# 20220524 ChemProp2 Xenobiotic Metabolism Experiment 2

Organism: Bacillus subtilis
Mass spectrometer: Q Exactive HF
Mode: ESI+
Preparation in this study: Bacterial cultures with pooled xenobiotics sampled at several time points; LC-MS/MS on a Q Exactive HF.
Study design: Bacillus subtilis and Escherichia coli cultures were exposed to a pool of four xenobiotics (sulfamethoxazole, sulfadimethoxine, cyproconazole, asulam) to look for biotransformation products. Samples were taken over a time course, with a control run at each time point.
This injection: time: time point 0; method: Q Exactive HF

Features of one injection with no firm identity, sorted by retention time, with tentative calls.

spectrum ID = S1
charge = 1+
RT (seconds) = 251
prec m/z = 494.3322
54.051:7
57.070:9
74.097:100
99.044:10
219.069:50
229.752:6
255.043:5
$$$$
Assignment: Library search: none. No formula scored well. By mass alone: 99.044 C5H7O2+, 74.097 C4H12N+.

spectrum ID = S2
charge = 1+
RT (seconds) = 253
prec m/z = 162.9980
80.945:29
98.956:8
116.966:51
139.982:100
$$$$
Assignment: Likely inorganic or metal-containing ion.

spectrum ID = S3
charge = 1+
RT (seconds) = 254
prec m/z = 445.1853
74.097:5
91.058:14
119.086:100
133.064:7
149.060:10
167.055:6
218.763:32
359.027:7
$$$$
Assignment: Best ion formula, uncertain: C24H29O8+.
Fragment ions: 119.086 C9H11+ | 133.064 C9H9O+ | 149.060 C9H9O2+ | 167.055 C5H11O6+

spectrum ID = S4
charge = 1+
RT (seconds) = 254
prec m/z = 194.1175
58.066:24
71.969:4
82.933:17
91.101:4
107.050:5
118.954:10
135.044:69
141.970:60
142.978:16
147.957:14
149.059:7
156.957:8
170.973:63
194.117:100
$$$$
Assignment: The ion is C11H16NO2+. This scan alone may not settle the call.

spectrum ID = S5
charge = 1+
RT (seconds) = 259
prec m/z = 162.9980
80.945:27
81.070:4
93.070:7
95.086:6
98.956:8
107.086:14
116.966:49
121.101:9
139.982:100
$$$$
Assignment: Likely inorganic or metal-containing ion. This scan alone may not settle the call.

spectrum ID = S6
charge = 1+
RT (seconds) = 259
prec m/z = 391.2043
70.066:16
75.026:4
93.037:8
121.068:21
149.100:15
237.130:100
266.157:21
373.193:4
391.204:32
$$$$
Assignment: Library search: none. Formula candidates: C21H31N2O3S+, score 0.66. Top candidate: [M+H]+ of C21H30N2O3S. Under C21H31N2O3S+: assigned ions: 266.157 C15H24NOS+, 237.130 C14H21OS+, 149.100 C7H17OS+, 121.068 C5H13OS+, 93.037 C3H9OS+, 75.026 C3H7S+, 70.066 C4H8N+.

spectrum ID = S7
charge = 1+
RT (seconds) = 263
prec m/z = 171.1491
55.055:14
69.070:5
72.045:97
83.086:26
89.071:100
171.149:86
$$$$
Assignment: Likely formula C9H18N2O ([M+H]+, ion C9H19N2O+).
Candidates for C9H18N2O [M+H]+, with the chance of each: 3-Cyclohexyl-1,1-dimethylurea, CN(C)C(=O)NC1CCCCC1 0.28 | other 0.72
Fragment ions: 55.055 C4H7+ (C5H12N2O lost) | 69.070 C5H9+ (C4H10N2O lost) | 72.045 C3H6NO+ (C6H13N lost) | 83.086 C6H11+ (C3H8N2O lost) | 89.071 C3H9N2O+ (C6H10 lost) | 171.149 precursor

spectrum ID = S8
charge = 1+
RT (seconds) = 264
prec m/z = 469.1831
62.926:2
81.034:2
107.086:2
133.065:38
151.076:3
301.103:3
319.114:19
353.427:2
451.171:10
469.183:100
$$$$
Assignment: Best ion formula, uncertain: C24H30NaO8+.
Fragment ions: 81.034 C5H5O+ | 107.086 C8H11+ | 133.065 C9H9O+ | 151.076 C9H11O2+ | 319.114 C15H20NaO6+ (C9H10O2 lost) | 469.183 precursor

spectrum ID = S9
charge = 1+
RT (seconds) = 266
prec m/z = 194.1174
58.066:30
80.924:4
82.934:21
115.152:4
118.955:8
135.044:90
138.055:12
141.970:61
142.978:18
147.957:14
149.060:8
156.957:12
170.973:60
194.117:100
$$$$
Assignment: The ion is C11H16NO2+. This scan alone may not settle the call.

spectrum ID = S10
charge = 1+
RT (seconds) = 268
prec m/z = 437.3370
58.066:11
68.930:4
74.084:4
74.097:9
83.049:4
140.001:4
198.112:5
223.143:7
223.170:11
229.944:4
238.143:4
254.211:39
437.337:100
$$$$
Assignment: Best ion formula, uncertain: C25H45N2O4+.
Candidates for C25H44N2O4 [M+H]+, with the chance of each: CC1(C)CC2(CC(C)(C)N1)OC1(CCCCCCCCCCC1)N(CCC(=O)O)C2=O 0.16 | other 0.84
Fragment ions: 58.066 C3H8N+ | 74.097 C4H12N+ | 83.049 C5H7O+ | 198.112 C10H16NO3+ | 223.170 C14H23O2+ | 238.143 C13H20NO3+ (C12H25NO lost) | 254.211 C15H28NO2+ (C10H17NO2 lost) | 437.337 precursor

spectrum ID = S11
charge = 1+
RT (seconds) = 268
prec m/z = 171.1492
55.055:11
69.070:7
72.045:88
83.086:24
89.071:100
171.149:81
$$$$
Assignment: Likely formula C9H18N2O ([M+H]+, ion C9H19N2O+).
Candidates for C9H18N2O [M+H]+, with the chance of each: 3-Cyclohexyl-1,1-dimethylurea, CN(C)C(=O)NC1CCCCC1 0.28 | other 0.72
Fragment ions: 55.055 C4H7+ (C5H12N2O lost) | 69.070 C5H9+ (C4H10N2O lost) | 72.045 C3H6NO+ (C6H13N lost) | 83.086 C6H11+ (C3H8N2O lost) | 89.071 C3H9N2O+ (C6H10 lost) | 171.149 precursor

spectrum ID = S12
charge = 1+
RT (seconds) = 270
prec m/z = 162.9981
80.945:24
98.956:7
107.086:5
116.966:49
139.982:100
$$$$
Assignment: Likely inorganic or metal-containing ion.

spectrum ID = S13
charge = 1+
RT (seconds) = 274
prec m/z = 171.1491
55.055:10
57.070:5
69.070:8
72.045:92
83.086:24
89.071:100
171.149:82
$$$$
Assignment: Likely formula C9H18N2O ([M+H]+, ion C9H19N2O+).
Candidates for C9H18N2O [M+H]+, with the chance of each: 3-Cyclohexyl-1,1-dimethylurea, CN(C)C(=O)NC1CCCCC1 0.28 | other 0.72
Fragment ions: 55.055 C4H7+ (C5H12N2O lost) | 57.070 C4H9+ (C5H10N2O lost) | 69.070 C5H9+ (C4H10N2O lost) | 72.045 C3H6NO+ (C6H13N lost) | 83.086 C6H11+ (C3H8N2O lost) | 89.071 C3H9N2O+ (C6H10 lost) | 171.149 precursor

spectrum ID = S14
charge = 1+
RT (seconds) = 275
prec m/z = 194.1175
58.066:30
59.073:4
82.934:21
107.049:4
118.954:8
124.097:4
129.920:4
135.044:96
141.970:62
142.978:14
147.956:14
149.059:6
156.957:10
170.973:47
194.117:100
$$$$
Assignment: The ion is C11H16NO2+. This scan alone may not settle the call.

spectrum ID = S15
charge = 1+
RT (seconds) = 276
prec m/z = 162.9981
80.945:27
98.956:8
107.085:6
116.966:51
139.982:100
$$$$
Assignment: Likely inorganic or metal-containing ion.

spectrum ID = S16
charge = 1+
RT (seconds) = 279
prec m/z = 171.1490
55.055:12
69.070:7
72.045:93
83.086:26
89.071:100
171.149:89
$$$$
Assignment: Likely formula C9H18N2O ([M+H]+, ion C9H19N2O+).
Candidates for C9H18N2O [M+H]+, with the chance of each: 3-Cyclohexyl-1,1-dimethylurea, CN(C)C(=O)NC1CCCCC1 0.28 | other 0.72
Fragment ions: 55.055 C4H7+ (C5H12N2O lost) | 69.070 C5H9+ (C4H10N2O lost) | 72.045 C3H6NO+ (C6H13N lost) | 83.086 C6H11+ (C3H8N2O lost) | 89.071 C3H9N2O+ (C6H10 lost) | 171.149 precursor

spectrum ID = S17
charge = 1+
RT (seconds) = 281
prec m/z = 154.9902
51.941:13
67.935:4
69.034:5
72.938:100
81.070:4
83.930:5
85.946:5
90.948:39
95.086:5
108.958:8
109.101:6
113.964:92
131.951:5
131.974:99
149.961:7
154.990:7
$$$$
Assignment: Likely inorganic or metal-containing ion.

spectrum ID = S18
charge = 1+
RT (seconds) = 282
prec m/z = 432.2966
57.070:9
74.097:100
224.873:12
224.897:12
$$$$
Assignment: Best ion formula, uncertain: C22H42NO7+. This scan alone may not settle the call.
Fragment ions: 57.070 C4H9+

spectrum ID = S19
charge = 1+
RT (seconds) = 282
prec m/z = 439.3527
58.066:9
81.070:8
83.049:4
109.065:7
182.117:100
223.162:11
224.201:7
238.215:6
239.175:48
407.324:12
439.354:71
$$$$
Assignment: Best ion formula, uncertain: C25H47N2O4+.
Fragment ions: 58.066 C3H8N+ | 81.070 C6H9+ | 83.049 C5H7O+ | 109.065 C7H9O+ | 182.117 C10H16NO2+ | 224.201 C14H26NO+ | 239.175 C13H23N2O2+ | 439.354 precursor

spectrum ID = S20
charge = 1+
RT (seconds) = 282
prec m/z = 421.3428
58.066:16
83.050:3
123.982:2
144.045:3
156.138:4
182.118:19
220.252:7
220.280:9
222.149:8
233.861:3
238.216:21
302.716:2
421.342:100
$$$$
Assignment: Best ion formula, uncertain: C25H45N2O3+. This scan alone may not settle the call.
Candidates for C25H44N2O3 [M+H]+, with the chance of each: CC1(C)CC2(CC(C)(C)N1)OC1(CCCCCCCCCCC1)N(CC1CO1)C2=O 0.25 | CC1(C)CC2(CN(CC3CO3)C3(CCCCCCCCCCC3)O2)C(=O)C(C)(C)N1 0.10 | other 0.65
Fragment ions: 58.066 C3H8N+ | 83.050 C5H7O+ | 144.045 C9H6NO+ | 156.138 C9H18NO+ | 182.118 C10H16NO2+ | 222.149 C13H20NO2+ (C12H25NO lost) | 238.216 C15H28NO+ (C10H17NO2 lost) | 421.342 precursor

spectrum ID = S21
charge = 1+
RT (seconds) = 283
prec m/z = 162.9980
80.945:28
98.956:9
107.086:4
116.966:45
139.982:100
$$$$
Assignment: Likely inorganic or metal-containing ion.

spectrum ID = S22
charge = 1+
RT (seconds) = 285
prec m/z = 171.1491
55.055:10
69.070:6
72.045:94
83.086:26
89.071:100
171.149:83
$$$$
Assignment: Likely formula C9H18N2O ([M+H]+, ion C9H19N2O+).
Candidates for C9H18N2O [M+H]+, with the chance of each: 3-Cyclohexyl-1,1-dimethylurea, CN(C)C(=O)NC1CCCCC1 0.28 | other 0.72
Fragment ions: 55.055 C4H7+ (C5H12N2O lost) | 69.070 C5H9+ (C4H10N2O lost) | 72.045 C3H6NO+ (C6H13N lost) | 83.086 C6H11+ (C3H8N2O lost) | 89.071 C3H9N2O+ (C6H10 lost) | 171.149 precursor

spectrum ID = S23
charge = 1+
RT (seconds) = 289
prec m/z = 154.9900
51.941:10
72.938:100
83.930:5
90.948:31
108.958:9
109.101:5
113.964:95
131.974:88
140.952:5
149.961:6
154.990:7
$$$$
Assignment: Likely inorganic or metal-containing ion.

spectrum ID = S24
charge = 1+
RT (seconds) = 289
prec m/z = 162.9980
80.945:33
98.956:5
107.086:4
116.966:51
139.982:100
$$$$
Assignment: Likely inorganic or metal-containing ion.

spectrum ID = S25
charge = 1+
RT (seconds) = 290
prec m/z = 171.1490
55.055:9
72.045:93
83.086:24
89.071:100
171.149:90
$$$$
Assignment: Likely formula C9H18N2O ([M+H]+, ion C9H19N2O+).
Candidates for C9H18N2O [M+H]+, with the chance of each: 3-Cyclohexyl-1,1-dimethylurea, CN(C)C(=O)NC1CCCCC1 0.28 | other 0.72
Fragment ions: 55.055 C4H7+ (C5H12N2O lost) | 72.045 C3H6NO+ (C6H13N lost) | 83.086 C6H11+ (C3H8N2O lost) | 89.071 C3H9N2O+ (C6H10 lost) | 171.149 precursor
